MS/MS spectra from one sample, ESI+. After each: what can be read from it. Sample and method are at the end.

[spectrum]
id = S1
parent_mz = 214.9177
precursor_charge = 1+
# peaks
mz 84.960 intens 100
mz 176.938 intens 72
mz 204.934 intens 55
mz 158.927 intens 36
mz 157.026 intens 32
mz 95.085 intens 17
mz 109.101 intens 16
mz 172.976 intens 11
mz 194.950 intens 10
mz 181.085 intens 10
Likely inorganic or metal-containing ion. Confidence 0.80. Observed at 0.2 min.

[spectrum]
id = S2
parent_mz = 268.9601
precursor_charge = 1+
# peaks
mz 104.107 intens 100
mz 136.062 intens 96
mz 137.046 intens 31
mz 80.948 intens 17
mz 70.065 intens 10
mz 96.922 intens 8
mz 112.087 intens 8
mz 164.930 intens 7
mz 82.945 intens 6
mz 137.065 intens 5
Formula: undetermined. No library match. Observed at 0.3 min.

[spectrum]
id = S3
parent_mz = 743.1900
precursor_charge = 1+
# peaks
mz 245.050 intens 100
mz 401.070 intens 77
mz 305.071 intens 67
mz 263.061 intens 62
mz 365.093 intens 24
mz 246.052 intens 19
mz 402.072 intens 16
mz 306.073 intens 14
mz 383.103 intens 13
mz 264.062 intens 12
Candidate ion formulas, none certain: C28H39O23+, score 0.16. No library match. Observed at 0.3 min.

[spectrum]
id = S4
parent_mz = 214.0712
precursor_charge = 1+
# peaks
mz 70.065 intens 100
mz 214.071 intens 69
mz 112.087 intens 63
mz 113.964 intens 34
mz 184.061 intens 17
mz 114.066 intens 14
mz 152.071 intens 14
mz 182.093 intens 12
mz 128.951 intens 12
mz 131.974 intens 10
Likely formula C9H11NO5 ([M+H]+, ion C9H12NO5+). Observed at 0.4 min.

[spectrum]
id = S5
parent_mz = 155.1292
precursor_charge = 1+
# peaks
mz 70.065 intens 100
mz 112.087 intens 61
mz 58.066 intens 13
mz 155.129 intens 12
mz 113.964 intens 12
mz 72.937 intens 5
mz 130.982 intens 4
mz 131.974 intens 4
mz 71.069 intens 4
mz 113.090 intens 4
Likely formula C7H14N4 ([M+H]+, ion C7H15N4+). Confidence 0.88. Observed at 0.4 min.
Peaks: 155.129 precursor; 112.087 C5H10N3+ (loss of C2H5N); 70.065 C4H8N+ (loss of C3H7N3); 58.066 C3H8N+ (loss of C4H7N3)

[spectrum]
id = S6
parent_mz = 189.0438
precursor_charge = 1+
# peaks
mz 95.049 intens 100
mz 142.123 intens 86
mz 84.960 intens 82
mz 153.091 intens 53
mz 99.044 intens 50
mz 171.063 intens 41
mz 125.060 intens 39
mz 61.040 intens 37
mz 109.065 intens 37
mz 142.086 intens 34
Small ions: 109.065 C7H9O+, 99.044 C5H7O2+. Formula: undetermined. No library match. Observed at 0.5 min.

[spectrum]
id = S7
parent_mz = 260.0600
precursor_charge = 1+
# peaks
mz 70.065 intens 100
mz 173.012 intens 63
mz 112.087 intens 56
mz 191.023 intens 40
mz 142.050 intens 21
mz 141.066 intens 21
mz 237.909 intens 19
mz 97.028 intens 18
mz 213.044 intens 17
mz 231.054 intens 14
Small ions: 142.050 C6H8NO3+, 70.065 C4H8N+. Commonly read as 70.065 (proline immonium), though other structures fit. Formula: undetermined. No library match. Observed at 0.5 min.

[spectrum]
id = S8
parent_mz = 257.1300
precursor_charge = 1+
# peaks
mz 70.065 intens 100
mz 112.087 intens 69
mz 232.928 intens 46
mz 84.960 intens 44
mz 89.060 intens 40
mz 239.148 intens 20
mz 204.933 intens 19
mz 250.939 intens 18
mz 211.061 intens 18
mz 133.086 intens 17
Small ions: 89.060 C4H9O2+, 70.065 C4H8N+. Commonly read as 89.060 (polyethylene glycol unit), 70.065 (proline immonium), though other structures fit. Formula: undetermined. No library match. Observed at 0.6 min.

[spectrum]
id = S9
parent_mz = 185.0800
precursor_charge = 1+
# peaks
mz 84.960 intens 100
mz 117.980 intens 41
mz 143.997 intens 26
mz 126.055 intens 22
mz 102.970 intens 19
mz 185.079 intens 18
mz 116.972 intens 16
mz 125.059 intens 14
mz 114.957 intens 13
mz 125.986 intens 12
Best ion formula, uncertain: C9H13O4+. Some main peaks are unassigned, so the spectrum may be mixed. Observed at 0.6 min.

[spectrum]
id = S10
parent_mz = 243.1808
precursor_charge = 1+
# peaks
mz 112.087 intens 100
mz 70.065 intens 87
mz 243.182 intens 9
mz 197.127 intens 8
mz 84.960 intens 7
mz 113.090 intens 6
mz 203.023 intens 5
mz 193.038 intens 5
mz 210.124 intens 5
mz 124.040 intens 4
Small ions: 70.065 C4H8N+. Commonly read as 70.065 (proline immonium), though other structures fit. Candidate ion formulas, none certain: C11H23N4O2+, score 0.11. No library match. Observed at 0.6 min.

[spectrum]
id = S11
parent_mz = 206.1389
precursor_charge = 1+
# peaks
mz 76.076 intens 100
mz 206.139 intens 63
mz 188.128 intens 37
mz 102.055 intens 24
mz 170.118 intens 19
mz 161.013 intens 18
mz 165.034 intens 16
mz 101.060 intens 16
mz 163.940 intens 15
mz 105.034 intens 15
Tentatively Dexpanthenol, CC(C)(CO)C(O)C(=O)NCCCO (C9H19NO4, [M+H]+). Confidence 0.58. Observed at 0.7 min.
Peaks: 206.139 precursor; 188.128 C9H18NO3+ (loss of H2O); 170.118 C9H16NO2+ (loss of 2 H2O); 105.034 C7H5O+ (loss of C2H15NO3); 102.055 C4H8NO2+ (loss of C5H12O2); 101.060 C5H9O2+ (loss of C4H11NO2); 76.076 C3H10NO+ (loss of C6H10O3)
Ranked candidates for C9H19NO4 [M+H]+: Dexpanthenol, CC(C)(CO)C(O)C(=O)NCCCO: 0.58; other: 0.42

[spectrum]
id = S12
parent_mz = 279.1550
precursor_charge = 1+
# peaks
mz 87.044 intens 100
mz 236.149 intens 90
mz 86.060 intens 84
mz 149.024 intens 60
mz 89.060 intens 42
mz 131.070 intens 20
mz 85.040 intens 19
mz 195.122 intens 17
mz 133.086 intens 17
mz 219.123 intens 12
Losses from the precursor: HNCO to 236.149. Small ions: 89.060 C4H9O2+, 87.044 C4H7O2+, 86.060 C4H8NO+, 85.040 C3H5N2O+. Commonly read as 89.060 (polyethylene glycol unit), though other structures fit. Candidate ion formulas, none certain: C11H23N2O6+, score 0.38. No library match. Observed at 0.9 min.

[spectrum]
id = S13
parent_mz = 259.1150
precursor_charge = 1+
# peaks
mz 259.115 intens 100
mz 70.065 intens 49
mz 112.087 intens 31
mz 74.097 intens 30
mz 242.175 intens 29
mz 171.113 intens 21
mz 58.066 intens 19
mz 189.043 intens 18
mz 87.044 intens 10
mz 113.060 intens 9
Small ions: 87.044 C4H7O2+, 74.097 C4H12N+, 70.065 C4H8N+, 58.066 C3H8N+. Commonly read as 70.065 (proline immonium), though other structures fit. Formula: undetermined. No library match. Observed at 1.0 min.

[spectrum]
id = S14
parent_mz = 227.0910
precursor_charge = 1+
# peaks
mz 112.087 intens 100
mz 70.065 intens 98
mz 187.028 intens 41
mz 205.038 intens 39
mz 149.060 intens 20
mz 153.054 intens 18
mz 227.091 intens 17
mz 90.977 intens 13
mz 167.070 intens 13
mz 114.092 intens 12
Losses from the precursor: C2H4O2 to 167.070. Small ions: 70.065 C4H8N+. Commonly read as 70.065 (proline immonium), though other structures fit. Formula: undetermined. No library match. Observed at 1.1 min.

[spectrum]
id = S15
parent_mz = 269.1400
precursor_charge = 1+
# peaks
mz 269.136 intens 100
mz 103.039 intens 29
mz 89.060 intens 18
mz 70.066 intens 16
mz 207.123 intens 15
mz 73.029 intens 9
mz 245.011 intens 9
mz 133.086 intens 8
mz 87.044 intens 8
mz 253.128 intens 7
Small ions: 133.086 C6H13O3+, 103.039 C4H7O3+, 89.060 C4H9O2+, 87.044 C4H7O2+, 73.029 C3H5O2+, 70.066 C4H8N+. Commonly read as 133.086 (polyethylene glycol unit), 89.060 (polyethylene glycol unit), 70.066 (proline immonium), though other structures fit. Formula: undetermined. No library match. Observed at 1.3 min.

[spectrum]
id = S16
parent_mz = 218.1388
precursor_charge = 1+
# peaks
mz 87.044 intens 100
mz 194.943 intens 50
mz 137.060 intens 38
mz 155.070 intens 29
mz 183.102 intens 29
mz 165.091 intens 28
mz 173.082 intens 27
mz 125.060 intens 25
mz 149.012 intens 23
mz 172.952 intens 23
Likely formula C10H16O4 ([M+NH4]+, ion C10H20NO4+). Confidence 0.90. Observed at 1.4 min.
Peaks: 183.102 C10H15O3+ (loss of H2O + NH3); 173.082 C8H13O4+ (loss of C2H7N); 165.091 C10H13O2+ (loss of 2 H2O + NH3); 155.070 C8H11O3+ (loss of C2H9NO); 137.060 C8H9O2+ (loss of C2H11NO2); 125.060 C7H9O2+ (loss of C3H11NO2); 87.044 C4H7O2+ (loss of C6H13NO2)

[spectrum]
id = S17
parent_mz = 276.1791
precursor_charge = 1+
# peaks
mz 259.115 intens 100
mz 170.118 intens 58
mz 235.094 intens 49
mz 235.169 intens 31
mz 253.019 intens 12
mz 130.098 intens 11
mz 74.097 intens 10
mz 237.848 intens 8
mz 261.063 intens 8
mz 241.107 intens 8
Best ion formula, uncertain: C13H26NO5+. A better scan would help confirm this. Some main peaks are unassigned, so the spectrum may be mixed. Observed at 1.4 min.

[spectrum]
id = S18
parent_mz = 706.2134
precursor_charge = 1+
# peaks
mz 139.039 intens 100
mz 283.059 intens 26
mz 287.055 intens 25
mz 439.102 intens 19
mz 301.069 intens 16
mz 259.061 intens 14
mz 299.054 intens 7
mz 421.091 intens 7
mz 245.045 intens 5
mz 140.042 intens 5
Best ion formula, uncertain: C36H36NO14+. Confidence 0.51. Observed at 1.4 min.
Peaks: 439.102 C23H19O9+; 421.091 C23H17O8+; 301.069 C16H13O6+; 299.054 C16H11O6+; 287.055 C15H11O6+; 283.059 C16H11O5+; 259.061 C14H11O5+; 245.045 C13H9O5+; 139.039 C7H7O3+

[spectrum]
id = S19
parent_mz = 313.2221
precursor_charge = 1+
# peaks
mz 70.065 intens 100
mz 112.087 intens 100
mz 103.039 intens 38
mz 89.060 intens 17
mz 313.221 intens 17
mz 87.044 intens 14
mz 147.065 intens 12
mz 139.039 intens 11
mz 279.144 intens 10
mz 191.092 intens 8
Small ions: 103.039 C4H7O3+, 89.060 C4H9O2+, 87.044 C4H7O2+, 70.065 C4H8N+. Commonly read as 89.060 (polyethylene glycol unit), 70.065 (proline immonium), though other structures fit. Formula: undetermined. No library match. Observed at 1.5 min.

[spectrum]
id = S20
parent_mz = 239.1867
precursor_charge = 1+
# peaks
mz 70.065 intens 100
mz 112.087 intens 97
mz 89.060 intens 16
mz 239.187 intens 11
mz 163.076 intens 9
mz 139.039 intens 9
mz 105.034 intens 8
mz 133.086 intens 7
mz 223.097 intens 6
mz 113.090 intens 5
Small ions: 70.065 C4H8N+. Commonly read as 70.065 (proline immonium), though other structures fit. Formula: undetermined. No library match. Observed at 1.5 min.

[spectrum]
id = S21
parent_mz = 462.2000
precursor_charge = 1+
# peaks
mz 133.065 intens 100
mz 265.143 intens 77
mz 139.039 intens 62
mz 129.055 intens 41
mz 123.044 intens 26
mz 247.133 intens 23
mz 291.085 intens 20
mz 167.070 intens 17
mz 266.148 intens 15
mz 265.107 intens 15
Best ion formula, uncertain: C20H32NO11+. A better scan would help confirm this. Confidence 0.69. Observed at 1.5 min.
Peaks: 265.143 C15H21O4+ (loss of C5H11NO7); 265.107 C14H17O5+ (loss of C6H15NO6); 247.133 C15H19O3+; 167.070 C9H11O3+; 139.039 C7H7O3+; 133.065 C9H9O+; 129.055 C6H9O3+; 123.044 C7H7O2+

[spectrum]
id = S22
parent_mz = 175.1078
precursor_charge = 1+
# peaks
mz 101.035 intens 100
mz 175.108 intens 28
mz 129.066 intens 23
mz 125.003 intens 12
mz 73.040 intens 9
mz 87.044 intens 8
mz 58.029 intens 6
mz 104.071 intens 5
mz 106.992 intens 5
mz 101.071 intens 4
Likely formula C7H14N2O3 ([M+H]+, ion C7H15N2O3+). Confidence 0.86. Observed at 1.5 min.
Peaks: 175.108 precursor; 129.066 C5H9N2O2+ (loss of C2H6O); 104.071 C4H10NO2+ (loss of C3H5NO); 101.035 C3H5N2O2+ (loss of C4H10O); 87.044 C4H7O2+ (loss of C3H8N2O); 73.040 C2H5N2O+ (loss of C5H10O2); 58.029 C2H4NO+ (loss of C5H11NO2)
Ranked candidates for C7H14N2O3 [M+H]+: 4,5-diethoxyimidazolidin-2-one, CCOC1NC(=O)NC1OCC: 0.34; other: 0.66

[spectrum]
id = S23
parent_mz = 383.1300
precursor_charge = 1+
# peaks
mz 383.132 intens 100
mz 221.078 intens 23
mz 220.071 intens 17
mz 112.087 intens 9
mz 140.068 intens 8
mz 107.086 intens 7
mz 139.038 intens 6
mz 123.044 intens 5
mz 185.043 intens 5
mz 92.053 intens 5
Losses from the precursor: C6H10O5 to 221.078. Small ions: 112.087 C5H10N3+, 107.086 C8H11+. Formula: undetermined. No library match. Observed at 1.5 min.

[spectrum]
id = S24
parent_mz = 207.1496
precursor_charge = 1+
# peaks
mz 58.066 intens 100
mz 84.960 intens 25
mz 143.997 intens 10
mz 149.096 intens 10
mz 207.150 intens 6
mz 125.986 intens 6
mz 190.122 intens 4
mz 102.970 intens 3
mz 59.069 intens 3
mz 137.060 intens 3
Tentatively Norlidocaine, CCNCC(=O)Nc1c(C)cccc1C (C12H18N2O, [M+H]+). Likely class: Carboxylic acids and derivatives. Confidence 0.60. Observed at 1.5 min.
Peaks: 207.150 precursor; 149.096 C10H13O+ (loss of C2H6N2); 58.066 C3H8N+ (loss of C9H11NO)
Ranked candidates for C12H18N2O [M+H]+: Norlidocaine, CCNCC(=O)Nc1c(C)cccc1C: 0.60; other: 0.40

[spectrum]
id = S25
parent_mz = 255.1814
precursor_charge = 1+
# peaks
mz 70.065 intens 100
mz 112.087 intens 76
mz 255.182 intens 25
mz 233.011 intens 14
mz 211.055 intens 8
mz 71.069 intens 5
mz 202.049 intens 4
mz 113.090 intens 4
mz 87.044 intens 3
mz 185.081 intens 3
Best ion formula, uncertain: C12H23N4O2+. Confidence 0.64. Observed at 1.6 min.
Peaks: 255.182 precursor; 112.087 C5H10N3+ (loss of C7H13NO2); 70.065 C4H8N+ (loss of C8H15N3O2)

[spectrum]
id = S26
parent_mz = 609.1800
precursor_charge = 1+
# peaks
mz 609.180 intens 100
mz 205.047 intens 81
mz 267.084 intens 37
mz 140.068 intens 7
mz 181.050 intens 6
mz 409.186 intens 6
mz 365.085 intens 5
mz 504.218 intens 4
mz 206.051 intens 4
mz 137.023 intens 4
Likely formula C26H34O15 ([M+Na]+, ion C26H34NaO15+). Confidence 0.73. Observed at 1.8 min.
Peaks: 609.180 precursor; 409.186 C21H29O8+ (loss of C5H5NaO7); 267.084 C11H16NaO6+; 205.047 C9H10NaO4+; 181.050 C9H9O4+; 137.023 C7H5O3+
Ranked candidates for C26H34O15 [M+Na]+: COc1cc(C(=O)OCC2OC(Oc3c(OC)cc(C(O)C(O)CO)cc3OC)C(O)C(O)C2O)cc(OC)c1O (in silico): 0.12; COc1cc(C(=O)OCC2OC(OC(CO)C(O)c3cc(OC)c(O)c(OC)c3)C(O)C(O)C2O)cc(OC)c1O: 0.04; other: 0.84

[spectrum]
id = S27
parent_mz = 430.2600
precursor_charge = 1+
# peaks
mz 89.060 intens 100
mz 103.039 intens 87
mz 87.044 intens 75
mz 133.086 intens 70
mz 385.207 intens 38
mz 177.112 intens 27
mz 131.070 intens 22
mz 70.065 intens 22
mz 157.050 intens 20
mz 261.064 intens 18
Reads as magnesium adduct ion (MgC16H39N4O6Na+). Confidence 0.55. Observed at 1.9 min.

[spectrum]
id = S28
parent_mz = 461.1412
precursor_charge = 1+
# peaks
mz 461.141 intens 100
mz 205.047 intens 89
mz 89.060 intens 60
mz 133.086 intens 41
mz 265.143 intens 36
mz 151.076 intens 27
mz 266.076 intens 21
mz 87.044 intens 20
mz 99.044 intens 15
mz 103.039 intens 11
Best ion formula, uncertain: C21H26NaO10+. This spectrum alone may not be enough to confirm it. Confidence 0.60. Observed at 1.9 min.
Peaks: 461.141 precursor; 266.076 C11H15NaO6+•; 265.143 C15H21O4+ (loss of C6H5NaO6); 205.047 C9H10NaO4+; 151.076 C9H11O2+; 133.086 C6H13O3+; 103.039 C4H7O3+; 99.044 C5H7O2+; 89.060 C4H9O2+; 87.044 C4H7O2+

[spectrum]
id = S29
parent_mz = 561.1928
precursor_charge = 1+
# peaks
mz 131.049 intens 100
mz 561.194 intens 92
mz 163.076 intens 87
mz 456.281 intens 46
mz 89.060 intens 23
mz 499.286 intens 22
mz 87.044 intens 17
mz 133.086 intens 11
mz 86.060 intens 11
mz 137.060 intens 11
Small ions: 89.060 C4H9O2+, 87.044 C4H7O2+, 86.060 C4H8NO+. Commonly read as 89.060 (polyethylene glycol unit), though other structures fit. Formula: undetermined. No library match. Observed at 1.9 min.

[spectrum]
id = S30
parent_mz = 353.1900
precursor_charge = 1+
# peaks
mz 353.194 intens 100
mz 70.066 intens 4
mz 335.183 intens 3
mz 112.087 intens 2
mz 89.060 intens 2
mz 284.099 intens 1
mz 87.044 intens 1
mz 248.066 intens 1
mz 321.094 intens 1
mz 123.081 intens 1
Small ions: 123.081 C8H11O+, 112.087 C5H10N3+, 89.060 C4H9O2+, 87.044 C4H7O2+, 70.066 C4H8N+. Commonly read as 89.060 (polyethylene glycol unit), 70.066 (proline immonium), though other structures fit. Formula: undetermined. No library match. Observed at 1.9 min.

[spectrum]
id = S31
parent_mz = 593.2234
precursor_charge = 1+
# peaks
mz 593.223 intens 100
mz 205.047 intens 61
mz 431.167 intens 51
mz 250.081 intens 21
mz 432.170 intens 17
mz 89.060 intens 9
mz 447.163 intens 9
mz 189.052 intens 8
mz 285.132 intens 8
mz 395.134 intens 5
Small ions: 89.060 C4H9O2+. Formula: undetermined. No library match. Observed at 1.9 min.

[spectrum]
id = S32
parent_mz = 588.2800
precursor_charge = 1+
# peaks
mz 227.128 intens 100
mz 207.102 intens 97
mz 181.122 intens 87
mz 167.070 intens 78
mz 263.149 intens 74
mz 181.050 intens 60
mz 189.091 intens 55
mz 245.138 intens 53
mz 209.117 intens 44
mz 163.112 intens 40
Candidate ion formulas, none certain: C31H42NO10+, score 0.54. The first would be C31H38O10 as [M+NH4]+. If C31H42NO10+: fragments: 263.149 C12H23O6+, 245.138 C12H21O5+, 227.128 C12H19O4+, 209.117 C12H17O3+, 207.102 C12H15O3+, 189.091 C12H13O2+, 181.122 C11H17O2+, 181.050 C9H9O4+, 167.070 C9H11O3+, 163.112 C11H15O+. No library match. Observed at 1.9 min.

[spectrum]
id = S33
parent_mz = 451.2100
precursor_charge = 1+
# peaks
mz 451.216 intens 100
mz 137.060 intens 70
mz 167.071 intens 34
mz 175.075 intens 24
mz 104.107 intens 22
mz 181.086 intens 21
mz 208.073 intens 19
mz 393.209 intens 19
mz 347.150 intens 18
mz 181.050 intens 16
Candidate ion formulas, none certain: C23H32KN4O3+, score 0.56. The first would be C23H32N4O3 as [M+K]+. If C23H32KN4O3+: peaks explained: 347.150 C15H24KN4O3+, 175.075 C11H11O2+, 167.071 C9H11O3+, 137.060 C8H9O2+, 104.107 C5H14NO+. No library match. Observed at 1.9 min.

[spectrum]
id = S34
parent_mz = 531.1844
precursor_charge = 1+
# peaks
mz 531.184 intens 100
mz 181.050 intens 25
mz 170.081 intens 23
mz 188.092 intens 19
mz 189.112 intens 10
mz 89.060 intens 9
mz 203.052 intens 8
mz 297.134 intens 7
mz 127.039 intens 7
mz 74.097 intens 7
Small ions: 89.060 C4H9O2+, 74.097 C4H12N+. Commonly read as 89.060 (polyethylene glycol unit), though other structures fit. Formula: undetermined. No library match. Observed at 2.0 min.

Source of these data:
Sample origin: Homo sapiens
Instrument: Q Exactive
Method: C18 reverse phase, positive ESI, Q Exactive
Extract: ethanol-water (9:1)
Material: oral cavity swab
Time: day 2
